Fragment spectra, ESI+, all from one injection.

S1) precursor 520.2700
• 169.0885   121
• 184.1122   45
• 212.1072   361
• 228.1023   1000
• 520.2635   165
Ranked ion formulas (unconfirmed): C31H38NO6+ (score 0.88, explains 88%). Assuming C31H38NO6+: peaks explained: 228.1023 C14H14NO2+, 212.1072 C14H14NO+, 184.1122 C13H14N+. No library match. Retention 7.7 min.

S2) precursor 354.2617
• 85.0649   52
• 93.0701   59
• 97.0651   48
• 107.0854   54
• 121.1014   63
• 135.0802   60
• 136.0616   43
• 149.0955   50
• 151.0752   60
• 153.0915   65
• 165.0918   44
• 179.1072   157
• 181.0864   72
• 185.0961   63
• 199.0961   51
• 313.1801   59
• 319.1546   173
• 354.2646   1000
Low-mass fragments fit 153.0915 C9H13O2+, 136.0616 C5H6N5+, 135.0802 C9H11O+, 121.1014 C9H13+, 107.0854 C8H11+, 97.0651 C6H9O+, 93.0701 C7H9+, 85.0649 C5H9O+. No formula scored well. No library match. Retention 8.0 min.

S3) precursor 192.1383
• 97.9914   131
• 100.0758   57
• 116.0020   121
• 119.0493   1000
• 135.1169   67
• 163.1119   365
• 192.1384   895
Composition C12H18NO+; not identified further. Class: Benzene and substituted derivatives. A better scan would help confirm this. (p = 0.98). Retention 7.8 min.
Peak assignments: m/z 100.0758 C5H10NO+; m/z 119.0493 C8H7O+; m/z 135.1169 C10H15+; m/z 163.1119 C11H15O+; m/z 192.1384 C12H18NO+ (precursor)

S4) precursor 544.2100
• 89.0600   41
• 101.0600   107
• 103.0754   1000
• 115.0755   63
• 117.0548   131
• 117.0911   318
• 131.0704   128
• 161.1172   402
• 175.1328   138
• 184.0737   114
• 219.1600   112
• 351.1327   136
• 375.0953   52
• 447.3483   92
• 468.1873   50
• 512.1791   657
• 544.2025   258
Low-mass fragments fit 161.1172 C8H17O3+, 131.0704 C6H11O3+, 117.0911 C6H13O2+, 117.0548 C5H9O3+, 115.0755 C6H11O2+, 103.0754 C5H11O2+, 101.0600 C5H9O2+. No formula scored well. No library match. Retention 7.9 min.

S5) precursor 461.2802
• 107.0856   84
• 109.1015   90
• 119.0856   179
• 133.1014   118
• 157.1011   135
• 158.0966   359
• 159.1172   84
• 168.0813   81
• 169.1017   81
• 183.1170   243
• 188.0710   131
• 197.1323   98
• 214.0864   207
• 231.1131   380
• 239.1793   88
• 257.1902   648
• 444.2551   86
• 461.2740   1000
Ranked ion formulas (unconfirmed): C29H37N2O3+ (score 0.89, explains 100%); C21H41N4O5S+ (score 0.09, explains 96%). The first would be C29H36N2O3 as [M+H]+. Assuming C29H37N2O3+: peaks explained: 444.2551 C29H34NO3+, 257.1902 C18H25O+, 239.1793 C18H23+, 231.1131 C13H15N2O2+, 214.0864 C13H12NO2+, 197.1323 C15H17+, 188.0710 C11H10NO2+, 183.1170 C14H15+, 169.1017 C13H13+, 168.0813 C12H10N+, 159.1172 C12H15+, 158.0966 C11H12N+, 157.1011 C12H13+, 133.1014 C10H13+, 119.0856 C9H11+, 109.1015 C8H13+, 107.0856 C8H11+. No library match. Retention 7.9 min.

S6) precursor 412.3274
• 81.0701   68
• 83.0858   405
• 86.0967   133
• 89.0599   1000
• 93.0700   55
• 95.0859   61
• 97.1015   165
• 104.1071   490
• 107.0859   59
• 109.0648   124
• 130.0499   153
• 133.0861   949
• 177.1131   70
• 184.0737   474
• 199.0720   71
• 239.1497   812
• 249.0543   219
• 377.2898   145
Neutral losses: H2O + NH3 to 377.2898. Low-mass fragments fit 133.0861 C6H13O3+, 130.0499 C5H8NO3+, 109.0648 C7H9O+, 107.0859 C8H11+, 104.1071 C5H14NO+, 97.1015 C7H13+, 95.0859 C7H11+, 93.0700 C7H9+, 89.0599 C4H9O2+, 86.0967 C5H12N+, 83.0858 C6H11+, 81.0701 C6H9+. No formula scored well. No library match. Retention 7.6 min.

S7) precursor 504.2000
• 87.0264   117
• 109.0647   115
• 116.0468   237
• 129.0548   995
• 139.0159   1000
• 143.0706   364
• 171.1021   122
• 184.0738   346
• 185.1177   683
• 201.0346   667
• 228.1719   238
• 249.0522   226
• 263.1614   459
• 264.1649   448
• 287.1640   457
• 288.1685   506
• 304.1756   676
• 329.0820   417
Low-mass fragments fit 171.1021 C9H15O3+, 143.0706 C7H11O3+, 129.0548 C6H9O3+, 109.0647 C7H9O+. No formula scored well. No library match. Retention 7.7 min.

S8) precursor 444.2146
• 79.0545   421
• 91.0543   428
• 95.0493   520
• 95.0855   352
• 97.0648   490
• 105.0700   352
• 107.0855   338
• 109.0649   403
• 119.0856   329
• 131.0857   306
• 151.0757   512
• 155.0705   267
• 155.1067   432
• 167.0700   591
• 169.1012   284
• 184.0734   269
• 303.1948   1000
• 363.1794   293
Neutral losses: C2H8NO4P to 303.1948. Ranked ion formulas (unconfirmed): C21H35NO7P+ (score 0.78, explains 100%). The first would be C21H34NO7P as [M+H]+. Assuming C21H35NO7P+: peaks explained: 303.1948 C19H27O3+, 184.0734 C5H15NO4P+, 169.1012 C13H13+, 167.0700 C9H11O3+, 155.1067 C9H15O2+, 155.0705 C8H11O3+, 151.0757 C9H11O2+, 131.0857 C10H11+, 119.0856 C9H11+, 109.0649 C7H9O+, 107.0855 C8H11+, 105.0700 C8H9+, 97.0648 C6H9O+, 95.0855 C7H11+, 95.0493 C6H7O+, 91.0543 C7H7+, 79.0545 C6H7+. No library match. Retention 8.0 min.

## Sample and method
Species: Pseudo-nitzschia hasleana
Mass spectrometer: Q-Exactive
Preparation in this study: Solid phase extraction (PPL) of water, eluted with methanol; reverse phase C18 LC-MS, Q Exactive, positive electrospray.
Sample metadata: material: culture dissolved organic matter; extract: unfiltered
Study: Pseudonitzschia Metabolomes
